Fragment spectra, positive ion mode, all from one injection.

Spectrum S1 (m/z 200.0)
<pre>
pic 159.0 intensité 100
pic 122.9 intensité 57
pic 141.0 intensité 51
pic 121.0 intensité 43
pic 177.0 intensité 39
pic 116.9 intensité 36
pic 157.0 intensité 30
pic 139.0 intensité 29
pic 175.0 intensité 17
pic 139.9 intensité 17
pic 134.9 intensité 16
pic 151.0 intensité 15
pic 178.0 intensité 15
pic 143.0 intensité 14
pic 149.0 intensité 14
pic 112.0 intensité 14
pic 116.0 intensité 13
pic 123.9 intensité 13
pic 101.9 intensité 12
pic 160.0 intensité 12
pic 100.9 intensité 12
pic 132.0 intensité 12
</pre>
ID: Reads as inorganic or metal-containing ion. A better scan would help confirm this. RT 93 s.

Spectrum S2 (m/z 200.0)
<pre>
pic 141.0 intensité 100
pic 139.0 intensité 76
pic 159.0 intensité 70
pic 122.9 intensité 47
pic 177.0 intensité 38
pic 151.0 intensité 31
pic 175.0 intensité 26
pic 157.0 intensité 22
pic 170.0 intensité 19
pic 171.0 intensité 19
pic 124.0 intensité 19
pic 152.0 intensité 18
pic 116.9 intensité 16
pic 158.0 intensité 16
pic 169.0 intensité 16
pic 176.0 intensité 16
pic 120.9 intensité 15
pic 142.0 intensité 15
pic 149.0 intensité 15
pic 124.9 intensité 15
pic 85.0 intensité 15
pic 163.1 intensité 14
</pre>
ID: Reads as inorganic or metal-containing ion. A better scan would help confirm this. RT 268 s.

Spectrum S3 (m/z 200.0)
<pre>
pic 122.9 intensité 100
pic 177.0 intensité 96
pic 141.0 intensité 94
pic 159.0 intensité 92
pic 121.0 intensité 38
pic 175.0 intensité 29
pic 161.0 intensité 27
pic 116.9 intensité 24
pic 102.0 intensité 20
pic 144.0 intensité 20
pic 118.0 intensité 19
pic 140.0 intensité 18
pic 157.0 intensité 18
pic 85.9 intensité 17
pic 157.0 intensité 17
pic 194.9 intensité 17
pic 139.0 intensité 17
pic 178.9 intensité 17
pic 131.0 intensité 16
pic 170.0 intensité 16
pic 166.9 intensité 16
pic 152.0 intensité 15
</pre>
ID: Reads as inorganic or metal-containing ion. A better scan would help confirm this. RT 265 s.

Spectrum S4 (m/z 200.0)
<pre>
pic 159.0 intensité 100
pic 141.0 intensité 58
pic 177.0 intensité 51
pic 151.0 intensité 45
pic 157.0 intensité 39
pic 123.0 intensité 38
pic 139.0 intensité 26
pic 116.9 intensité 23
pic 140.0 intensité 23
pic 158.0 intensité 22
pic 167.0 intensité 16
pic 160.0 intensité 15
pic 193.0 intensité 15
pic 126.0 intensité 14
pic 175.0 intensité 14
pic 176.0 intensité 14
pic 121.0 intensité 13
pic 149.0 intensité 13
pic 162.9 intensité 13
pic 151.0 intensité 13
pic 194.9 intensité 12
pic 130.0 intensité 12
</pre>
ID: Reads as inorganic or metal-containing ion. A better scan would help confirm this. RT 233 s.

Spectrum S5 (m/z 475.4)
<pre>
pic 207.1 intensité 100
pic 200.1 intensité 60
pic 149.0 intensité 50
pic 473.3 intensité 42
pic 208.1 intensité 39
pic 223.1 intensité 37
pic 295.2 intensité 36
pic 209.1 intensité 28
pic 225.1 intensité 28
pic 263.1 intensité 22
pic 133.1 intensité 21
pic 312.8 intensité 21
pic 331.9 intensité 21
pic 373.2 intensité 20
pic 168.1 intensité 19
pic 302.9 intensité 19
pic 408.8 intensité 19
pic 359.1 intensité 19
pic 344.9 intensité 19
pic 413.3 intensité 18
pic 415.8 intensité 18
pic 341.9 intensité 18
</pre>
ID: Tentative composition C29H51N2O3+. RT 111 s.

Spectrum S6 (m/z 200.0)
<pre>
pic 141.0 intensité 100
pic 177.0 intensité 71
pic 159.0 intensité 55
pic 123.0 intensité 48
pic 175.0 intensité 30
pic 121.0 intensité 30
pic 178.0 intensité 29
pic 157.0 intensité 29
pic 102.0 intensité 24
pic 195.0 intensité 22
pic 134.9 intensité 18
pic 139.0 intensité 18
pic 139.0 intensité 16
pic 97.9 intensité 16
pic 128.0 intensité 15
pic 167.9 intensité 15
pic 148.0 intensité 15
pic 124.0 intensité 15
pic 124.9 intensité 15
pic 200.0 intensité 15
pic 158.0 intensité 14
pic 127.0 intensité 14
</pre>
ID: Reads as inorganic or metal-containing ion. A better scan would help confirm this. RT 202 s.

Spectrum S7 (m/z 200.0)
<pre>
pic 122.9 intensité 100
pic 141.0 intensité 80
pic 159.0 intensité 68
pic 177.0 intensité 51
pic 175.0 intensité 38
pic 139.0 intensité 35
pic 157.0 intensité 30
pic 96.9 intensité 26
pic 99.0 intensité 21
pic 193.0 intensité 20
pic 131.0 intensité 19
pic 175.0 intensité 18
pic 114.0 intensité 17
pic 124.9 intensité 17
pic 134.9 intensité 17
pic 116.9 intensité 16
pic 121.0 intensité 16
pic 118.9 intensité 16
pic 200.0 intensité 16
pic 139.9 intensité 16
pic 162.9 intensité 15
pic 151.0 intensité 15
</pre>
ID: Reads as inorganic or metal-containing ion. A better scan would help confirm this. RT 170 s.

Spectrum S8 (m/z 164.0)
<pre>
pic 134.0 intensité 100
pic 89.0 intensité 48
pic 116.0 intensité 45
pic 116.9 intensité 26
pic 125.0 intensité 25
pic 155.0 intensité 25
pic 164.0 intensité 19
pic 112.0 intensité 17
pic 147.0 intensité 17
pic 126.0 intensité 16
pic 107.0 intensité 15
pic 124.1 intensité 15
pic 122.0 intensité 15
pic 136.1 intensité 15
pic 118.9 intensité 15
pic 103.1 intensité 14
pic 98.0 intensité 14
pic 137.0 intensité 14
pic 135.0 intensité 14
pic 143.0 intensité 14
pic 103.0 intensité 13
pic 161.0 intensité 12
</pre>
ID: Reads as inorganic or metal-containing ion. A better scan would help confirm this. RT 200 s.

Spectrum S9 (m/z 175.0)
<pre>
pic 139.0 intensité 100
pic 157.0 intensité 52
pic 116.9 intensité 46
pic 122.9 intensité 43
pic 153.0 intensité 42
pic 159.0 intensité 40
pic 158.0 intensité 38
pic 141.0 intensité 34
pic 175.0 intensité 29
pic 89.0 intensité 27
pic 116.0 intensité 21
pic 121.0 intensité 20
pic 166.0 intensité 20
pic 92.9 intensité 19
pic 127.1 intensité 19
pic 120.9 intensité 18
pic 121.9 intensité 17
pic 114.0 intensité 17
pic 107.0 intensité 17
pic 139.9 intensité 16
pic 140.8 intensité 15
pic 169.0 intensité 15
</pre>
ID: Reads as inorganic or metal-containing ion. A better scan would help confirm this. RT 135 s.

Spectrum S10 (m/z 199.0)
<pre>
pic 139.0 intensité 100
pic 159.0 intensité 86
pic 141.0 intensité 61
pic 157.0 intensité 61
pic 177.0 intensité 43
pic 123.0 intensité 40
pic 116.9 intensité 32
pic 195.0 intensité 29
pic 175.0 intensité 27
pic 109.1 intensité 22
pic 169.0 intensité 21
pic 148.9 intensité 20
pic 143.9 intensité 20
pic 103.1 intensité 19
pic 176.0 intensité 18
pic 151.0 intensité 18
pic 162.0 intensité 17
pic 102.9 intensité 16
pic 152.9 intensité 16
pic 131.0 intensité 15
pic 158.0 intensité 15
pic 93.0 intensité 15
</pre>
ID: Reads as inorganic or metal-containing ion. A better scan would help confirm this. RT 97 s.

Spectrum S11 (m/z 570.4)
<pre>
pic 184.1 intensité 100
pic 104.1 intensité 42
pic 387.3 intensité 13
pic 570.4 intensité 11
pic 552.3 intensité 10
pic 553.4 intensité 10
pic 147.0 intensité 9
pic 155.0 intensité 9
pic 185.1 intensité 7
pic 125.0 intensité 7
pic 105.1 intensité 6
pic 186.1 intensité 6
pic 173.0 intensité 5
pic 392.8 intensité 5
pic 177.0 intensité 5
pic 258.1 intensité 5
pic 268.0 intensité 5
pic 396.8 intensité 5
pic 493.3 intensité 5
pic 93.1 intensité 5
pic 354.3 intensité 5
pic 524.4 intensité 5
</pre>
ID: Tentative composition C30H53NO7P+. A better scan would help confirm this. RT 375 s.

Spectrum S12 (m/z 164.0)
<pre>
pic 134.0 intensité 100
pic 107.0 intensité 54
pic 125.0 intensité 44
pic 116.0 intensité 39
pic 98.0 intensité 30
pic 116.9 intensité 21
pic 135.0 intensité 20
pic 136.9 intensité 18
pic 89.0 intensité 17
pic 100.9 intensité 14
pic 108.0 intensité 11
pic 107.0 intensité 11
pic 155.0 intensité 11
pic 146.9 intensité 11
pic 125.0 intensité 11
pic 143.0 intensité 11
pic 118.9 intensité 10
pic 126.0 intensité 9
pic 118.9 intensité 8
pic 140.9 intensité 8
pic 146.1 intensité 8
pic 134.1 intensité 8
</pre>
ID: Reads as inorganic or metal-containing ion. A better scan would help confirm this. RT 127 s.

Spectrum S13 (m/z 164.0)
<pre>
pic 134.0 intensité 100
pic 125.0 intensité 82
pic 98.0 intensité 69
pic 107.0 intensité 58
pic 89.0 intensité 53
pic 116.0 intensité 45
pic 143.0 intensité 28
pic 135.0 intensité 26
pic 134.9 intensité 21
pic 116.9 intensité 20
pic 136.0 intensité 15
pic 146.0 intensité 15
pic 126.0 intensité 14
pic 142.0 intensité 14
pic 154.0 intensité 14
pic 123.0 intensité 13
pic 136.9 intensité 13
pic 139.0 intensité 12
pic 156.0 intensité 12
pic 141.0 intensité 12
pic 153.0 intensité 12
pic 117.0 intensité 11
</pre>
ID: Reads as inorganic or metal-containing ion. RT 94 s.

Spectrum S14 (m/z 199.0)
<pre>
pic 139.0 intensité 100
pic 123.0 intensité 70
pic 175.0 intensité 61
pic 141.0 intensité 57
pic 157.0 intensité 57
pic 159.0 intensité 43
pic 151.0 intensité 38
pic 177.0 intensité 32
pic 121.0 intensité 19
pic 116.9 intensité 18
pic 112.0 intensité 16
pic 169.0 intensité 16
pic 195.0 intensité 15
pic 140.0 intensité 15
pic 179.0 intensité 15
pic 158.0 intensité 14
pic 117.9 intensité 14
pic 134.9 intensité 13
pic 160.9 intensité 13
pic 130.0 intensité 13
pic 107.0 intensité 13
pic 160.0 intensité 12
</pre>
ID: Reads as inorganic or metal-containing ion. RT 138 s.

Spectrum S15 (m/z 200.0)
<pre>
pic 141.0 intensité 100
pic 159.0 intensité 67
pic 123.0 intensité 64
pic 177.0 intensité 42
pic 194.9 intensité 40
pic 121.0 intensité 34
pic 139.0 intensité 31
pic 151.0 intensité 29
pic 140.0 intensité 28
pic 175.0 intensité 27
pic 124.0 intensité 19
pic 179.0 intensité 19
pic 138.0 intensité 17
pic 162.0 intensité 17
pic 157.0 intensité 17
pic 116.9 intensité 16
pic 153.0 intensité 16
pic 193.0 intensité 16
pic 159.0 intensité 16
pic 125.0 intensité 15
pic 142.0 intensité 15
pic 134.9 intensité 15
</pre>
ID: Reads as inorganic or metal-containing ion. RT 167 s.

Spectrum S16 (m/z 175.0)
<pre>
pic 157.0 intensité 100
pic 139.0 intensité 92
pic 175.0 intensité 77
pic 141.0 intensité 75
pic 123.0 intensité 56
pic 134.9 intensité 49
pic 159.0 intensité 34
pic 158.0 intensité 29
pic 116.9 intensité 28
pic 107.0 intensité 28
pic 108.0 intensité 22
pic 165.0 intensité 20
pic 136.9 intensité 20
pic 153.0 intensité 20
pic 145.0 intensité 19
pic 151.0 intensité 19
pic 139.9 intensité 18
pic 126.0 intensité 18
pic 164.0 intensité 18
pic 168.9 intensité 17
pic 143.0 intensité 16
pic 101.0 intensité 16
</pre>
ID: Reads as inorganic or metal-containing ion. RT 140 s.

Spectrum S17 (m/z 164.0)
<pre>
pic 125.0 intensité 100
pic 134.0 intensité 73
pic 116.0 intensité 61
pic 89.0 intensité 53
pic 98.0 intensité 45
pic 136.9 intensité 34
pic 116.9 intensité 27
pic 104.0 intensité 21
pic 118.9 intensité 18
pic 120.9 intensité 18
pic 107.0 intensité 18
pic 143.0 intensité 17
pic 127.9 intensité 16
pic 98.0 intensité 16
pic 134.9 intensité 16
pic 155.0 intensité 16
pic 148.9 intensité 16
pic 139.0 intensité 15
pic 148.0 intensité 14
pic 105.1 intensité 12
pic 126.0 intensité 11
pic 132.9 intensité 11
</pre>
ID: Reads as inorganic or metal-containing ion. RT 120 s.

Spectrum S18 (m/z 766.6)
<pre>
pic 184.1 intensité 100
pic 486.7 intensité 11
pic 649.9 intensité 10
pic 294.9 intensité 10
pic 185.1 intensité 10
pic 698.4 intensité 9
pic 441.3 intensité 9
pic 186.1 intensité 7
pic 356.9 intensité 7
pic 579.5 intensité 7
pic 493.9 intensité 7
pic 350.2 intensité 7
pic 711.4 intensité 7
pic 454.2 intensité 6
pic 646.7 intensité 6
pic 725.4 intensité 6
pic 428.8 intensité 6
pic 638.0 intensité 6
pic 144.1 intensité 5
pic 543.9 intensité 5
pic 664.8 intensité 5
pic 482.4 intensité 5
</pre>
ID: Tentative composition C44H81NO7P+. A better scan would help confirm this. RT 430 s.

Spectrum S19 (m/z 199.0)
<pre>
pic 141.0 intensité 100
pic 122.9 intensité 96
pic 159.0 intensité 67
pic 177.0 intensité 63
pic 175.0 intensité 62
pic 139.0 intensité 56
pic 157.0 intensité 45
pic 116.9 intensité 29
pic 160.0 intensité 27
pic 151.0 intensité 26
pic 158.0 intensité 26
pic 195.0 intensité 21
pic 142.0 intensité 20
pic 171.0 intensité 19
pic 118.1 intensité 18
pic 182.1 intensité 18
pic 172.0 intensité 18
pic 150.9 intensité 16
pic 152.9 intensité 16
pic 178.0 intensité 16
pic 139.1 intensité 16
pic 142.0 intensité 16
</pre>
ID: Reads as inorganic or metal-containing ion. A better scan would help confirm this. RT 95 s.

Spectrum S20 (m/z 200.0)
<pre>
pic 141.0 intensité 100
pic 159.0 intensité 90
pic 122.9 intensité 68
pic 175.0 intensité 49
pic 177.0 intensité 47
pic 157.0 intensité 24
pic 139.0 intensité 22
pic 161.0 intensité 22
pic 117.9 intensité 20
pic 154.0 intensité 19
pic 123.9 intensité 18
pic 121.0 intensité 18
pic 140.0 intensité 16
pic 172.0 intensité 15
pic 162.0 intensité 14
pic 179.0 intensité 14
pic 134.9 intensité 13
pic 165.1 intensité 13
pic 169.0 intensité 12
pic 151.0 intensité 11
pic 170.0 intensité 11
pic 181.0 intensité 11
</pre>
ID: Reads as inorganic or metal-containing ion. A better scan would help confirm this. RT 168 s.

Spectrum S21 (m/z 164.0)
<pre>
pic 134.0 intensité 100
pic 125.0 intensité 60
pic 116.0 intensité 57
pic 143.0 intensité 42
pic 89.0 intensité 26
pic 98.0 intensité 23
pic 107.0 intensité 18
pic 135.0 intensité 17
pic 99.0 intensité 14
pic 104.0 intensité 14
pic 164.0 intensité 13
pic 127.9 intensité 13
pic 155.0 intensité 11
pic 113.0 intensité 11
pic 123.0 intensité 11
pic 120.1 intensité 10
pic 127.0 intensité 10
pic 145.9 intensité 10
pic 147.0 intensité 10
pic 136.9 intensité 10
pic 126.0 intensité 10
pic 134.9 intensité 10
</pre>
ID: Reads as inorganic or metal-containing ion. RT 129 s.

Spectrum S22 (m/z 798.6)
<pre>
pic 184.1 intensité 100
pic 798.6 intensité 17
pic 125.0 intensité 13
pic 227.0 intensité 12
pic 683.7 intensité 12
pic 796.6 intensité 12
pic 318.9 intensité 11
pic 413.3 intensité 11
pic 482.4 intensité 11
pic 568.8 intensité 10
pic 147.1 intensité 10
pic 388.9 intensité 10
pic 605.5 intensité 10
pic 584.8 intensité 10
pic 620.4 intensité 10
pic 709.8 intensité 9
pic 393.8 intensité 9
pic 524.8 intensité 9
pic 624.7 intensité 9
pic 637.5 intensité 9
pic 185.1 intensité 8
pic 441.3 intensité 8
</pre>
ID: Tentatively the lipid PC 36:4;O (C44H80NO9P, [M+H]+). RT 514 s.

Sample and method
Species: Acropora yongei
Mass spectrometer: maXis
Study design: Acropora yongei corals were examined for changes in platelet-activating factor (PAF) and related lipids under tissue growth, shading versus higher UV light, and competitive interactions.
Sample: extract: 70% methanol; material: coral tissue extract; method: C18 UPLC, positive ESI, maXis Q-TOF
Study: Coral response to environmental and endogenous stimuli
